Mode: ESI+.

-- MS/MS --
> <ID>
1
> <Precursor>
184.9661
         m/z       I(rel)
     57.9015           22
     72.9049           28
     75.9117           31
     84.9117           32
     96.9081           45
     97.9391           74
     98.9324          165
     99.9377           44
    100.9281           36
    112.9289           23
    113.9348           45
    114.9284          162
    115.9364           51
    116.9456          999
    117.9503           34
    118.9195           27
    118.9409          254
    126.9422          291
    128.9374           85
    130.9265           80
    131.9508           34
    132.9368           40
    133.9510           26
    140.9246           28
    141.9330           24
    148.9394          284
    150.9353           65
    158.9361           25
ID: Likely inorganic or metal-containing ion. tR 9.5 min.

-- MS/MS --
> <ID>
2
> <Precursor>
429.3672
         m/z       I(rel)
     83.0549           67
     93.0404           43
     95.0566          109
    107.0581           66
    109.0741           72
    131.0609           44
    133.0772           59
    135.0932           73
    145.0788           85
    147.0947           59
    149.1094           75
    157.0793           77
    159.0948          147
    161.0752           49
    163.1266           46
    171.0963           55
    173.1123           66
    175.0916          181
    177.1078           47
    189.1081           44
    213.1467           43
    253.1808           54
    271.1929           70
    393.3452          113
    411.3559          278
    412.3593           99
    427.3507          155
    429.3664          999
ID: Losses from the precursor: H2O to 411.3559, 2 H2O to 393.3452. tR 6.9 min.

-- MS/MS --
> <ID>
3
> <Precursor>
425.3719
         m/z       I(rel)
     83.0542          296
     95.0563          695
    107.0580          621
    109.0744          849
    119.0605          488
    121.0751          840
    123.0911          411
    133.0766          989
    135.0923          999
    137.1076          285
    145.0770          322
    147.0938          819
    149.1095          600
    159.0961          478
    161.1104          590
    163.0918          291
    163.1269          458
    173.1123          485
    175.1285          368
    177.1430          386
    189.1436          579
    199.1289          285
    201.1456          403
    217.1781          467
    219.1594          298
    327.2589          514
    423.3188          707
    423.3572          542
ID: Low-mass fragments fit 137.1076 C8H13N2+, 119.0605 C7H7N2+. tR 6.8 min.

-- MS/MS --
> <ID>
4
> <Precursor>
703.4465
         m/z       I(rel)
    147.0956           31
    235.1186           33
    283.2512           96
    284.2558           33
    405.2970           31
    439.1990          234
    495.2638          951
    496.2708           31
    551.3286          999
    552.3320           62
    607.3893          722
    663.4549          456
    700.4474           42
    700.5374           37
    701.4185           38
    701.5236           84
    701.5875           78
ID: Best ion formula, uncertain: C42H65NaO5P+. tR 8.5 min.

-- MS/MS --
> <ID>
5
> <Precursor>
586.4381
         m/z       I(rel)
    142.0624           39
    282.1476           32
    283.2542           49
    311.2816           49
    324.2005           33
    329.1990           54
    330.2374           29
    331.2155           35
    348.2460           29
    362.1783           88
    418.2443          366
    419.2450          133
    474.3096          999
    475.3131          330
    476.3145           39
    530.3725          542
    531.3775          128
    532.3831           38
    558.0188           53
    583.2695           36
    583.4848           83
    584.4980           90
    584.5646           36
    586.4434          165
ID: Best ion formula, uncertain: C36H61NO3P+. This scan alone may not settle the call. tR 7.9 min.

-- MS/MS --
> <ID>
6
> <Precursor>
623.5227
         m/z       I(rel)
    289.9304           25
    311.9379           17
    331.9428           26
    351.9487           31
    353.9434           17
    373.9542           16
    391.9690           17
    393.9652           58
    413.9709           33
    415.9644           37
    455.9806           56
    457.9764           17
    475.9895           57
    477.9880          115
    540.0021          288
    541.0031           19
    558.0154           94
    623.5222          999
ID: Likely inorganic or metal-containing ion. This scan alone may not settle the call. tR 8.5 min.

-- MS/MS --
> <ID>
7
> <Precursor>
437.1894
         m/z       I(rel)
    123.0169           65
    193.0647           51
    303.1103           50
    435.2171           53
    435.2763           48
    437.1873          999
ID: Best ion formula, uncertain: C25H29N2O3S+. This scan alone may not settle the call. tR 8.8 min.

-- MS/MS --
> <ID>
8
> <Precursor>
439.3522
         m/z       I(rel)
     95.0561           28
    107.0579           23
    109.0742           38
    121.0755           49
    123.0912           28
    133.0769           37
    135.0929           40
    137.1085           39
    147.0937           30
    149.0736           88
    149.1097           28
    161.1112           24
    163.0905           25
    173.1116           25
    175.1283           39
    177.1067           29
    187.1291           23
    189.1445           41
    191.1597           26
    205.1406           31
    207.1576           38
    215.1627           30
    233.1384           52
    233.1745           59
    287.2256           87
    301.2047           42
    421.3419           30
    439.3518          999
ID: Losses from the precursor: H2O to 421.3419. Low-mass fragments fit 123.0912 C7H11N2+. tR 6.7 min.

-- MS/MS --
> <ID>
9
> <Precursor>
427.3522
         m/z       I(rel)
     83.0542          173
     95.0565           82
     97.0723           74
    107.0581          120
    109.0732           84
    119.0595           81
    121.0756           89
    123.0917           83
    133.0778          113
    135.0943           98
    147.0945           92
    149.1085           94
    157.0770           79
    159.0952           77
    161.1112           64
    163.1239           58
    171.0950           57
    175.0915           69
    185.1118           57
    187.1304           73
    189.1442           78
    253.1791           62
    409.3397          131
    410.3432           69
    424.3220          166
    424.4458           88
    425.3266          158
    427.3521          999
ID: Losses from the precursor: H2O to 409.3397. Low-mass fragments fit 123.0917 C7H11N2+, 121.0756 C7H9N2+. tR 6.8 min.

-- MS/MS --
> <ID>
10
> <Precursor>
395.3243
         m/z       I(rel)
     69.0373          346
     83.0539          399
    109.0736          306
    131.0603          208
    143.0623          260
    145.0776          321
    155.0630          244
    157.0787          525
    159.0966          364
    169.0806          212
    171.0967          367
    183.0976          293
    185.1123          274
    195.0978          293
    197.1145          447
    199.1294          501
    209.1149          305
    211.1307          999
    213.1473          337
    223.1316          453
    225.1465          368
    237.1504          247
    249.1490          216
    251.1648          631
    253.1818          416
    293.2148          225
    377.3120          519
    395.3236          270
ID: Losses from the precursor: H2O to 377.3120. Low-mass fragments fit 131.0603 C8H7N2+. tR 6.6 min.

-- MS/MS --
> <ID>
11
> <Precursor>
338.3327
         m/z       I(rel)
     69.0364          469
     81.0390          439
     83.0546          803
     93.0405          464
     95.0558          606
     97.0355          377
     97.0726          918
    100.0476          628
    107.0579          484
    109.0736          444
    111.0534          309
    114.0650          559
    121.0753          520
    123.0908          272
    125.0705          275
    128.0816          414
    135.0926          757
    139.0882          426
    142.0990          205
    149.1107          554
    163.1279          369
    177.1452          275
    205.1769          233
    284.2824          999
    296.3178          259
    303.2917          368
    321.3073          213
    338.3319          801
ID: Low-mass fragments fit 128.0816 C5H10N3O+, 125.0705 C6H9N2O+. tR 6.8 min.

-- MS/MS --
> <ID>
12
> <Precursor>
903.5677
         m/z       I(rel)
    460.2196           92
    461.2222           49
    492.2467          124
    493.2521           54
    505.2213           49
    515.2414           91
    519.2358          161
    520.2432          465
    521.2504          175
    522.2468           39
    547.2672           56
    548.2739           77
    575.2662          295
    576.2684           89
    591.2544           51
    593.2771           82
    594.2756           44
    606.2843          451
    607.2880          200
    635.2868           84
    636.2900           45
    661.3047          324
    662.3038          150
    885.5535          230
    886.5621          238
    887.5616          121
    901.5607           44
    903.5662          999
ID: Losses from the precursor: H2O to 885.5535. C55H75N4O7+; most likely C55H74N4O7 as [M+H]+. No structure assigned. This scan alone may not settle the call. tR 8.8 min.

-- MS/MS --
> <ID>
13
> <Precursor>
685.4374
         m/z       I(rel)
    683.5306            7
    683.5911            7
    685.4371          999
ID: Composition C42H63NaO4P+; not identified further. This ion alone may not settle the call. tR 8.2 min.

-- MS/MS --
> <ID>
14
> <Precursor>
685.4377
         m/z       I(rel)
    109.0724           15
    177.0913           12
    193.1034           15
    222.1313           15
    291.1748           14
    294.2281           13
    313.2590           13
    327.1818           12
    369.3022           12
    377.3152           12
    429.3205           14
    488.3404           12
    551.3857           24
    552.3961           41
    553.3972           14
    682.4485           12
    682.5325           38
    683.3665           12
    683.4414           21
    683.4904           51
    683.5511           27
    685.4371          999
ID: Composition C42H63NaO4P+; not identified further. This ion alone may not settle the call. tR 7.4 min.

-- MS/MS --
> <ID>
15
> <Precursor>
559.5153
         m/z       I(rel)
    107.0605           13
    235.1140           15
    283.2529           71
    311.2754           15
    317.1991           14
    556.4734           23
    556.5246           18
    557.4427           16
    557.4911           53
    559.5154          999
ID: Likely inorganic or metal-containing ion. This scan alone may not settle the call. tR 8.7 min.

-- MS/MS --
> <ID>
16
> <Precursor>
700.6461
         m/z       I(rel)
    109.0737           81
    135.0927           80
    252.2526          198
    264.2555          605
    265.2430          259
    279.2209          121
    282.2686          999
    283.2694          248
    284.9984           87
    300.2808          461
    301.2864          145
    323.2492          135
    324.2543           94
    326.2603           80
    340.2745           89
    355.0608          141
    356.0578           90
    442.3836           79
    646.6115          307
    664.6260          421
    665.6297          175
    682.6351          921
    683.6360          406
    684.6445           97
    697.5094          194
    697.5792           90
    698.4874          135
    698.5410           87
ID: Losses from the precursor: H2O to 682.6351, 3 H2O to 646.6115. Best ion formula, uncertain: C42H86NO6+. This scan alone may not settle the call. tR 7.4 min.

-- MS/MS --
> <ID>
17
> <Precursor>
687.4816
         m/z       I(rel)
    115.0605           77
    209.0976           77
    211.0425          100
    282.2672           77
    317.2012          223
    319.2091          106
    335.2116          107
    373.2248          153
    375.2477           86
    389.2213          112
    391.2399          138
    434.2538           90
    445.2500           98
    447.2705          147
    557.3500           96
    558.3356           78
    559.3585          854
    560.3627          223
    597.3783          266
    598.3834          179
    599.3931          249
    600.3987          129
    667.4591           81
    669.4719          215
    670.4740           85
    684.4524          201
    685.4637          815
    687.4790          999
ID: No annotation. tR 6.5 min.

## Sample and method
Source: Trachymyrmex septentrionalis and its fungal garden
Acquired on: impact HD
Sample metadata: extract: dichloromethane:methanol 2:1; material: diseased trash pile; latitude and longitude as deposited: 34.58 N, 78.45 W
Study: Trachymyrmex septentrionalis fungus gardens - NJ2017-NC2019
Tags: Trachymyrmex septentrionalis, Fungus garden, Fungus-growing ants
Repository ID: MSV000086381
